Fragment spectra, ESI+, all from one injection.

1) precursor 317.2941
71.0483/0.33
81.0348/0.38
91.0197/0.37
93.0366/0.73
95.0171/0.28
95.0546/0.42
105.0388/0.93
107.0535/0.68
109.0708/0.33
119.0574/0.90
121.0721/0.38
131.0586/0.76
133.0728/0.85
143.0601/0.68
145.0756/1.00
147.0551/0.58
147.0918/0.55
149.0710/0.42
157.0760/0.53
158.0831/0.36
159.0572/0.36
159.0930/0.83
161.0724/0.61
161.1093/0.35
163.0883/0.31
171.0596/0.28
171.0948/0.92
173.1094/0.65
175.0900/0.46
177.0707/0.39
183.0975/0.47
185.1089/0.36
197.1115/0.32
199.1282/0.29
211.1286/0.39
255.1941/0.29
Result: Formula: undetermined. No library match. Observed at 394 s.

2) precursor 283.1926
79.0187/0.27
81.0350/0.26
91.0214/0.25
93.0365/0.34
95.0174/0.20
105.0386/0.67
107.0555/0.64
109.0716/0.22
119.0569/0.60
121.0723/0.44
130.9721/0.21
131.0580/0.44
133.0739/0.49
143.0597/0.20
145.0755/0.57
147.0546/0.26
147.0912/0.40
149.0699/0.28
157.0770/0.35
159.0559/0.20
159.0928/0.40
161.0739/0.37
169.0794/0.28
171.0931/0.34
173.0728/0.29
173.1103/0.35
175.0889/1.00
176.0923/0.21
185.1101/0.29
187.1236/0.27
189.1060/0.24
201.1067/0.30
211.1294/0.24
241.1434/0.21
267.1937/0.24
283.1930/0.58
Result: Small ions: 145.0755 C9H9N2+. Formula: undetermined. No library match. Observed at 396 s.

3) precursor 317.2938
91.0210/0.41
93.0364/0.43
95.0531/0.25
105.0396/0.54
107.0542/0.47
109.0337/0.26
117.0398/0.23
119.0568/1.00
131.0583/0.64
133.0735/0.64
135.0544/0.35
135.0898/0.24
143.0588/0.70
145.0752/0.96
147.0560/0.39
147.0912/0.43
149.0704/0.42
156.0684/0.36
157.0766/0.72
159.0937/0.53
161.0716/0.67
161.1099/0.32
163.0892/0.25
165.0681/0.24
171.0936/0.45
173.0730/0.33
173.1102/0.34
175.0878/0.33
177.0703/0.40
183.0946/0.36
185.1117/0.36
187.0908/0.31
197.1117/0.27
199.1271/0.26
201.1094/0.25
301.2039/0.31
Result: Formula: undetermined. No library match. Observed at 397 s.

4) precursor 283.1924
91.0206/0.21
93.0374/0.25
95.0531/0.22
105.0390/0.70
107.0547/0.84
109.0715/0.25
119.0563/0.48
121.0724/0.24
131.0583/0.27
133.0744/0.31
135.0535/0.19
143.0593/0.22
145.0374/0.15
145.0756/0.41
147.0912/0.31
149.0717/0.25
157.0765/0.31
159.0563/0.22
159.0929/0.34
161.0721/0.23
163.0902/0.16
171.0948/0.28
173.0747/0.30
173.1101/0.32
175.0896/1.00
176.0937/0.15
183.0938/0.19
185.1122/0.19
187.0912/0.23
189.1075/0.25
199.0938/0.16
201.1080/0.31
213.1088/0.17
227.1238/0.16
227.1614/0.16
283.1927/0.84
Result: Small ions: 157.0765 C10H9N2+, 145.0756 C9H9N2+. Formula: undetermined. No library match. Observed at 399 s.

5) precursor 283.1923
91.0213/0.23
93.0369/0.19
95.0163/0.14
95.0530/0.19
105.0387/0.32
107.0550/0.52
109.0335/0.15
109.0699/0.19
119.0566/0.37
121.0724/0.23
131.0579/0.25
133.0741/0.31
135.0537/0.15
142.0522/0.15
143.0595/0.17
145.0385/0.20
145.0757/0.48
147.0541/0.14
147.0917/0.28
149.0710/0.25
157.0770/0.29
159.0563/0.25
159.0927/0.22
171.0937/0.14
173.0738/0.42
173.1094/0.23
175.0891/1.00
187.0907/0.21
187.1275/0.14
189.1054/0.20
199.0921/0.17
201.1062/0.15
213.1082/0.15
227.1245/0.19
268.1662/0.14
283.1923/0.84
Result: Small ions: 145.0757 C9H9N2+. Formula: undetermined. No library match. Observed at 400 s.

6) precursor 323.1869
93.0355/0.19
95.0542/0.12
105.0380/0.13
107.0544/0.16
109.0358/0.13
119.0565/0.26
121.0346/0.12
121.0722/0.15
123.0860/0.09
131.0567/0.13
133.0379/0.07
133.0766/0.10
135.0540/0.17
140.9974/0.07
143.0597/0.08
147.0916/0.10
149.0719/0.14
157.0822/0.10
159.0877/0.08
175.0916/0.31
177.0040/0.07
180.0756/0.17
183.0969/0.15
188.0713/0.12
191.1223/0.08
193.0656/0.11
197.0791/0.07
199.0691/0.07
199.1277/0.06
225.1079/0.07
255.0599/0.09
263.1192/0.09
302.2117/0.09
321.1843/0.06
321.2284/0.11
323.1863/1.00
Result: Formula: undetermined. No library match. Observed at 406 s.

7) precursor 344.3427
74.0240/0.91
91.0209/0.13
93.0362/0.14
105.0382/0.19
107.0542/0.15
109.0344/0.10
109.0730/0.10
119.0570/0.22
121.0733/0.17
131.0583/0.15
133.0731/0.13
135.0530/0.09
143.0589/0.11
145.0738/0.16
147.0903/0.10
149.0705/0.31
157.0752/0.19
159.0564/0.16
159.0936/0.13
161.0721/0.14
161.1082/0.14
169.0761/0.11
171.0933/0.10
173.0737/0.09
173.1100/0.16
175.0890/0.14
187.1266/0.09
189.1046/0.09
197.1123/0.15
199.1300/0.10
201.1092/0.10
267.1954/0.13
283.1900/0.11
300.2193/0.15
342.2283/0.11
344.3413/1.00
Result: Small ions: 74.0240 C2H4NO2+. Formula: undetermined. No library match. Observed at 408 s.

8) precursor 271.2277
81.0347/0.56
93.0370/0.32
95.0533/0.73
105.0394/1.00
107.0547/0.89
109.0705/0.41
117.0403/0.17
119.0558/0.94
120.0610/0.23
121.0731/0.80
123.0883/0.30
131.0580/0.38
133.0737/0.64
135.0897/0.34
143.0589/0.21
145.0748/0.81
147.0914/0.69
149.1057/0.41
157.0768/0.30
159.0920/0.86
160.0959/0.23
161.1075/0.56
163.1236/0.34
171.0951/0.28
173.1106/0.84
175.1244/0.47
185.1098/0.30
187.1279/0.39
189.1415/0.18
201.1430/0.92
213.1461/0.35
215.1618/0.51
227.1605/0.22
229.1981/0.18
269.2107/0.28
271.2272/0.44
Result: Formula: undetermined. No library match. Observed at 409 s.

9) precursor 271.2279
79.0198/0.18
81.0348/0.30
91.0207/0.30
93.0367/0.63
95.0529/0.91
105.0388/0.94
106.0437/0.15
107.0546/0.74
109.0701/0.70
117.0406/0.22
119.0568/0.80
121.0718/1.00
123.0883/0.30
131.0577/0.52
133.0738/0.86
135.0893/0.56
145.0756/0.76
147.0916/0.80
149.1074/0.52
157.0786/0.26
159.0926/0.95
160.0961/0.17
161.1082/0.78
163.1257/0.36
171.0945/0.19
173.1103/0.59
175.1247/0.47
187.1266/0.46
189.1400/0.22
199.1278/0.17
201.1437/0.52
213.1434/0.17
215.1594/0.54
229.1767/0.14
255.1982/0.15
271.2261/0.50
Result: Formula: undetermined. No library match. Observed at 410 s.

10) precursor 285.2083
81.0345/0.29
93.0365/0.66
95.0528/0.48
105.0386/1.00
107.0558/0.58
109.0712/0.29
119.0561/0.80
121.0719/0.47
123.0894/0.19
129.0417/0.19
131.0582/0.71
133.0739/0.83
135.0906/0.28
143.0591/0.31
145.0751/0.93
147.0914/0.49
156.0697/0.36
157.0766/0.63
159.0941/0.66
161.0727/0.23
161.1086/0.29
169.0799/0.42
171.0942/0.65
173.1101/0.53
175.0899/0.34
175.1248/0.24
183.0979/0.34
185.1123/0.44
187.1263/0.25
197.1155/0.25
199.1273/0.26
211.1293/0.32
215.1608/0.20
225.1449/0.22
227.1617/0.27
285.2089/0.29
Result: Small ions: 157.0766 C10H9N2+. Formula: undetermined. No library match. Observed at 422 s.

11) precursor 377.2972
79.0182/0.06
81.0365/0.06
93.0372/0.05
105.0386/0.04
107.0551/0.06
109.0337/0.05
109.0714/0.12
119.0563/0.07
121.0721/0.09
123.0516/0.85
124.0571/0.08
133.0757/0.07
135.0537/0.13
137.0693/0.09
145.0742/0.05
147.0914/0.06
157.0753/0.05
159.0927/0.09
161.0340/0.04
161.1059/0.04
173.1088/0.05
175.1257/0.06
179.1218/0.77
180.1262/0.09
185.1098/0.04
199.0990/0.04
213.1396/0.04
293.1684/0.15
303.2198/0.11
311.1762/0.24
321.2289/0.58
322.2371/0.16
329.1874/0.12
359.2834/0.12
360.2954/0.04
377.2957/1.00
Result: Small ions: 79.0182 C5H3O+. Formula: undetermined. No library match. Observed at 423 s.

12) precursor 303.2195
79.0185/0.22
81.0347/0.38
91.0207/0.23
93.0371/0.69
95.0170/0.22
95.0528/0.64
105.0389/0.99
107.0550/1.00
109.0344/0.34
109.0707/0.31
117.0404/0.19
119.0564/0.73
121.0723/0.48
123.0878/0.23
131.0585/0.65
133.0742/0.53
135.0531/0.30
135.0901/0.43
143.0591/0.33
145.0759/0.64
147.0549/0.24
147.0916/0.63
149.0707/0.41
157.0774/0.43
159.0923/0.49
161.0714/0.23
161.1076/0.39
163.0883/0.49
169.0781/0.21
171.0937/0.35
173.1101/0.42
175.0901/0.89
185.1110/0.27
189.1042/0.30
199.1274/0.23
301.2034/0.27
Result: Small ions: 161.1076 C10H13N2+, 145.0759 C9H9N2+. Formula: undetermined. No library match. Observed at 424 s.

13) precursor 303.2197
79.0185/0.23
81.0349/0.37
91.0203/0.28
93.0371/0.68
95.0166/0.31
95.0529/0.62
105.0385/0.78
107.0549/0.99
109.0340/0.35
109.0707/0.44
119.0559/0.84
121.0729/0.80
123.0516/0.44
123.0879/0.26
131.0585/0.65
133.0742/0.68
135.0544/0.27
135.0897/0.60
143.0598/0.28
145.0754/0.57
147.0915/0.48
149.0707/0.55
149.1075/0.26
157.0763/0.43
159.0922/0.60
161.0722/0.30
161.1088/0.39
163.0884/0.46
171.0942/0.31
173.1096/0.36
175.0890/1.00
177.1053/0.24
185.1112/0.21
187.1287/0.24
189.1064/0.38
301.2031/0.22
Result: Small ions: 157.0763 C10H9N2+, 149.1075 C9H13N2+. Formula: undetermined. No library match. Observed at 426 s.

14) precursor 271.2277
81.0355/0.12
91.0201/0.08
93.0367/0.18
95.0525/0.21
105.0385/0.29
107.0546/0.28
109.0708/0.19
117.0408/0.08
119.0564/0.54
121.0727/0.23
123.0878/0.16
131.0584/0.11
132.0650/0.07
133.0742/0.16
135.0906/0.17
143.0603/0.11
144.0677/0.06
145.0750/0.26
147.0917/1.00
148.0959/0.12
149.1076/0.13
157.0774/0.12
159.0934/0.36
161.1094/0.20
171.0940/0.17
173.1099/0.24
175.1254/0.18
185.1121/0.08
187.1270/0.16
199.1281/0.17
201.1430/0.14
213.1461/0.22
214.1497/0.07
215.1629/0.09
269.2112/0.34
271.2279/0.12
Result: Formula: undetermined. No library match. Observed at 427 s.

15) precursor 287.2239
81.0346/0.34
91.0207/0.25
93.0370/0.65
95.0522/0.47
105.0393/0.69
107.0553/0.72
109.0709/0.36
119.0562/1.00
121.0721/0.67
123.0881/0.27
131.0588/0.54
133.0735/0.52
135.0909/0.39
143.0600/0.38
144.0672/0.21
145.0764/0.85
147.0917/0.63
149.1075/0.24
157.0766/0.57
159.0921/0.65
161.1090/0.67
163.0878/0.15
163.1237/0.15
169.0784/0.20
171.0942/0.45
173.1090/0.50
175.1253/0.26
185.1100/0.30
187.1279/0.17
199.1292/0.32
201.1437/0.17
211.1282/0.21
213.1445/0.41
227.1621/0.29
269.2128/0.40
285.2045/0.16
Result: Losses from the precursor: H2O to 269.2128. Small ions: 149.1075 C9H13N2+, 145.0764 C9H9N2+, 143.0600 C9H7N2+. Formula: undetermined. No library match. Observed at 427 s.

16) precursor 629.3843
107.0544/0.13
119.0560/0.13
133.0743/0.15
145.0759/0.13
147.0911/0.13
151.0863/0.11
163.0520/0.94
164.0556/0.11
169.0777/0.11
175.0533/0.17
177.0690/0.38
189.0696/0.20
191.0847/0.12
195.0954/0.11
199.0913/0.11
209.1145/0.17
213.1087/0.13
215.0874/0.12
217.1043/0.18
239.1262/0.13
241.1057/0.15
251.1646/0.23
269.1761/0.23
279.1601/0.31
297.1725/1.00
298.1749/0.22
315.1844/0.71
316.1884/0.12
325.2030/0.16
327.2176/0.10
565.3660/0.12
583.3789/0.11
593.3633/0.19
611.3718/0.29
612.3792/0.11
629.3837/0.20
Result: Losses from the precursor: H2O to 611.3718, 2 H2O to 593.3633, CH2O2 to 583.3789, CH2O2 + H2O to 565.3660. Small ions: 151.0863 C8H11N2O+, 145.0759 C9H9N2+. Formula: undetermined. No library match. Observed at 428 s.

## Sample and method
Organism or sample type: Sarcophyton glaucum
Mass spectrometer: maXis
Setting: marine, 5-30 m depth
Method: C18 reverse phase, ESI positive, maXis
Extract: dichloromethane-methanol (1:1)
Material: soft coral, dried
Data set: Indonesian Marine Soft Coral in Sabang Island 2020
